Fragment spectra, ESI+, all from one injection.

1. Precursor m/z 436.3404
large: 149.023 [C8H5O3+] 391.285 [C24H39O4+ (loss of C2H7N)] 425.337 436.340 [precursor]
small: 57.072 71.086 [C5H11+] 113.133 167.033 [C8H7O4+] 261.144 279.160 [C16H23O4+] 391.255 419.320 425.410 428.866
-> C26H46NO4+; most likely C26H42O4 as [M+NH4]+. No structure assigned. Likely class: Benzene and substituted derivatives. A better scan would help confirm this. Estimated probability 0.88. Retention 5.1 min.

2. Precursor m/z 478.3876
large: 88.113 [C5H14N+] 149.024 [C8H5O3+] 391.283 [C24H39O4+ (loss of C5H13N)] 413.266 436.341 [C26H46NO4+ (loss of C3H6)] 478.390 [precursor]
small: 209.076 279.158 [C16H23O4+] 476.862
-> Best ion formula, uncertain: C29H52NO4+. A better scan would help confirm this. Estimated probability 0.72. Retention 3.6 min.

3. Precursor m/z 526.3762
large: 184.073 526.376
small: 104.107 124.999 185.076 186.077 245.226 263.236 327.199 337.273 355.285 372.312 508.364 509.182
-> The ion is C26H55NO7P+. Likely class: Glycerophospholipids. What was isolated is the M+2 isotope of that ion. Estimated probability 0.93. Retention 2.3 min.

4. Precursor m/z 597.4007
large: 219.174 [C15H23O+] 597.400 [precursor]
small: 515.309 552.402 574.382 580.372 [C34H50N3O5+ (loss of NH3)]
-> Best ion formula, uncertain: C34H53N4O5+. Estimated probability 0.59. Retention 3.2 min.
Ranked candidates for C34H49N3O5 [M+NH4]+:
  Cn1c(=O)n(Cc2cc(C(C)(C)C)c(O)c(C(C)(C)C)c2)c(=O)n(Cc2cc(C(C)(C)C)c(O)c(C(C)(C)C)c2)c1=O: 0.50
  none of these: 0.50

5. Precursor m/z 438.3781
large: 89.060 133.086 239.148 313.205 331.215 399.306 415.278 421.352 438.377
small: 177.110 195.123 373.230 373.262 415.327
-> Best ion formula, uncertain: C23H52NO6+. A better scan would help confirm this. Retention 2.2 min.

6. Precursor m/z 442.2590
large: 119.085 [C9H11+] 263.128 [C15H19O4+] 397.200 [C24H29O5+ (loss of C2H7N)] 398.203 398.322 419.182 442.259 [precursor]
small: 133.069 135.080 [C9H11O+] 207.100 208.102 383.323 419.211 419.316
-> Best ion formula, uncertain: C26H36NO5+. May be an in-source fragment. Estimated probability 0.84. Retention 1.1 min.

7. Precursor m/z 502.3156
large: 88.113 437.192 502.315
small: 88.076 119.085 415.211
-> By mass alone: 88.113 C5H14N+, 88.076 C4H10NO+. Retention 0.7 min.

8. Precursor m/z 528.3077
large: 184.073 [C5H15NO4P+] 387.288 [C25H39O3+] 522.353 528.307 [precursor]
small: 504.344 510.296 [C27H45NO6P+ (loss of H2O)] 515.311
-> The ion is C27H47NO7P+. Likely class: Glycerophospholipids. A better scan would help confirm this. Estimated probability 0.93. Retention 1.6 min.

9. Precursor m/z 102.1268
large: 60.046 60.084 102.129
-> Best ion formula, uncertain: C6H16N+. Much of the strong signal is not assigned to this ion. Retention 3.3 min.

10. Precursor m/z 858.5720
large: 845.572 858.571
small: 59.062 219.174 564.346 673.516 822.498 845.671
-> Best ion formula, uncertain: C50H76N5O7+. This ion alone may not settle the call. Retention 5.3 min.

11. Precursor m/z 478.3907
large: 88.113 [C5H14N+] 149.022 391.283 [C24H39O4+ (loss of C5H13N)] 436.342 [C26H46NO4+ (loss of C3H6)] 478.387 [precursor]
small: 88.077 167.034 [C8H7O4+] 279.159 [C16H23O4+]
-> Best ion formula, uncertain: C29H52NO4+. Estimated probability 0.83. Retention 2.9 min.

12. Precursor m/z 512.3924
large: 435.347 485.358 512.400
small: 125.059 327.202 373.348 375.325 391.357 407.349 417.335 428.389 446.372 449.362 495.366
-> Best ion formula, uncertain: C29H54NO6+. A better scan would help confirm this. Much of the strong signal is not assigned to this ion. Retention 5.1 min.

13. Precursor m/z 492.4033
large: 102.127 350.342 [C23H44NO+] 419.230 475.304 492.404 [precursor]
small: 59.067 60.084 149.023 251.056 307.114 362.100 363.167 475.295
-> Best ion formula, uncertain: C30H54NO4+. A better scan would help confirm this. Estimated probability 0.61. Retention 5.3 min.

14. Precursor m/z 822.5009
large: 219.174 [C15H23O+] 822.501 [precursor]
small: 184.074 [C10H11NNaO+] 217.160 [C15H21O+] 260.164 [C16H22NO2+] 346.176 564.342 586.323 [C33H45N3NaO5+] 632.330 688.396 763.485 782.510 804.556 817.546
-> Best ion formula, uncertain: C48H69N3NaO7+. Estimated probability 0.61. Retention 5.3 min.
Ranked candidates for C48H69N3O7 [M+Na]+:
  CC(C)(C)c1cc(Cn2c(=O)n(Cc3cc(C(C)(C)C)c(O)c(C(C)(C)C)c3)c(=O)n(C(O)c3cc(C(C)(C)C)c(O)c(C(C)(C)C)c3)c2=O)cc(C(C)(C)C)c1O (in silico): 0.05
  CC(C)(C)c1cc(Cn2c(=O)n(Cc3cc(C(C)(C)C)c(O)c(C(C)(C)C)c3)c(=O)n(Cc3cc(C(C)(C)C)c(O)c(C(C)(C)CO)c3)c2=O)cc(C(C)(C)C)c1O (in silico): 0.05
  CC(C)(C)c1cc(Cn2c(=O)n(Cc3cc(C(C)(C)C)c(O)c(C(C)(C)C)c3)c(=O)n(Cc3cc(C(C)(C)C)c(O)c(C(C)(C)C)c3O)c2=O)cc(C(C)(C)C)c1O (in silico): 0.03
  none of these: 0.87

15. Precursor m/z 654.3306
large: 525.179 [C25H35O8P2+] 581.240 [C29H43O8P2+ (loss of C4H11N)] 637.302 [C33H51O8P2+ (loss of NH3)]
small: 337.024 [C11H15O8P2+] 393.086 [C15H23O8P2+] 469.117 [C21H27O8P2+] 638.362 638.744 638.781 638.950 639.148 639.338 639.547 654.329 [precursor]
-> [M+NH4]+ of C33H50O8P2; best candidate, uncertain: CC(C)(C)c1ccc(OP2(=O)OCC3(CO2)COP(=O)(Oc2ccc(C(C)(C)C)cc2C(C)(C)C)OC3)c(C(C)(C)C)c1. Estimated probability 0.62. Retention 2.6 min.
Ranked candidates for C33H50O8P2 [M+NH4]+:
  CC(C)(C)c1ccc(OP2(=O)OCC3(CO2)COP(=O)(Oc2ccc(C(C)(C)C)cc2C(C)(C)C)OC3)c(C(C)(C)C)c1: 0.62
  none of these: 0.38

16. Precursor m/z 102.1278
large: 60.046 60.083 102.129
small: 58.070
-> Best ion formula, uncertain: C6H16N+. Much of the strong signal is not assigned to this ion. Retention 5.5 min.

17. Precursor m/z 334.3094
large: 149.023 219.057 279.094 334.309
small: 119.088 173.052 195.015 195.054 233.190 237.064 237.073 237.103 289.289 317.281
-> Best ion formula, uncertain: C22H40NO+. A better scan would help confirm this. Much of the strong signal is not assigned to this ion. Retention 3.6 min.

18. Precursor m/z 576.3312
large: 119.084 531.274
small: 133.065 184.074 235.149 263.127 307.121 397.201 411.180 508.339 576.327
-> Precursor loses C2H7N to 531.274. Candidate ion formulas, none certain: C30H51NNaO6S+ (score 0.10, explains 100%). Retention 2.7 min.

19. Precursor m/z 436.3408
large: 149.023 [C8H5O3+] 391.283 [C24H39O4+ (loss of C2H7N)] 436.341 [precursor]
small: 121.029 167.033 [C8H7O4+] 279.159 [C16H23O4+]
-> C26H46NO4+; most likely C26H42O4 as [M+NH4]+. No structure assigned. Likely class: Benzene and substituted derivatives. A better scan would help confirm this. Estimated probability 0.85. Retention 3.3 min.

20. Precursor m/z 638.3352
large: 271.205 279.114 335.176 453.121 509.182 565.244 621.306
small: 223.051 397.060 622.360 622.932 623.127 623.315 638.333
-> The ion is C33H54NO7P2+. This ion alone may not settle the call. Retention 4.7 min.

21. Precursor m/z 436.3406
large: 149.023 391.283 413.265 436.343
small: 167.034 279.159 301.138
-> The ion is C26H46NO4+. A better scan would help confirm this. Retention 3.6 min.

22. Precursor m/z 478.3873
large: 88.113 [C5H14N+] 478.387 [precursor]
small: 88.076 [C4H10NO+] 88.089 140.069 239.150 393.280 402.333 414.366 415.313 438.346 438.364 442.364 460.377 [C29H50NO3+ (loss of H2O)]
-> Best ion formula, uncertain: C29H52NO4+. A better scan would help confirm this. Estimated probability 0.72. Retention 3.4 min.

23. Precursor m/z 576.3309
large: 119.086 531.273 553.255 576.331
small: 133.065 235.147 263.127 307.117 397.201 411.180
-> Precursor loses C2H7N to 531.273. By mass alone: 119.086 C9H11+. Retention 2.9 min.

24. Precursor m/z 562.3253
large: 184.074 503.252 [C23H45KO7P+ (loss of C3H9N)] 562.326 [precursor]
small: 124.999 162.956 [C2H5KO4P+] 341.304 506.360 [C26H53NO6P+ (loss of HKO)] 524.370
-> Probably LPC 18:0 or its isomer PC O-18:0, C26H54NO7P, as [M+K]+. This ion alone may not settle the call. Estimated probability 0.88. Retention 2.2 min.

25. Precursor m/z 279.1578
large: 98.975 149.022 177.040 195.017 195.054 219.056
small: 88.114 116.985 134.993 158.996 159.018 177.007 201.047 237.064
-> The ion is C16H23O4+. Retention 5.1 min.

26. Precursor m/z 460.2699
large: 119.086 [C9H11+] 135.080 [C9H11O+] 415.211 [C24H31O6+ (loss of C2H7N)] 460.268 [precursor]
small: 107.085 129.054 133.064 147.065 281.137 [C15H21O5+] 295.117 397.201
-> Best ion formula, uncertain: C26H38NO6+. Estimated probability 0.59. Retention 0.6 min.

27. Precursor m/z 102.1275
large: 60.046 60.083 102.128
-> Best ion formula, uncertain: C6H16N+. Retention 5.1 min.

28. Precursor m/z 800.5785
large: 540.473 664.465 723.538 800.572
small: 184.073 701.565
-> Best ion formula, uncertain: C44H83NO9P+. A better scan would help confirm this. Retention 5.3 min.

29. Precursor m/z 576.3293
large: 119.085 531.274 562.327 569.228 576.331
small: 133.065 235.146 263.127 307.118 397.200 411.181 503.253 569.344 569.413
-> Precursor loses C2H7N to 531.274. By mass alone: 119.085 C9H11+. Retention 2.3 min.

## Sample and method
Source: Mus musculus
Time: 10 months
Material: plasma
Treatment: maternal control diet, no BPA
Title: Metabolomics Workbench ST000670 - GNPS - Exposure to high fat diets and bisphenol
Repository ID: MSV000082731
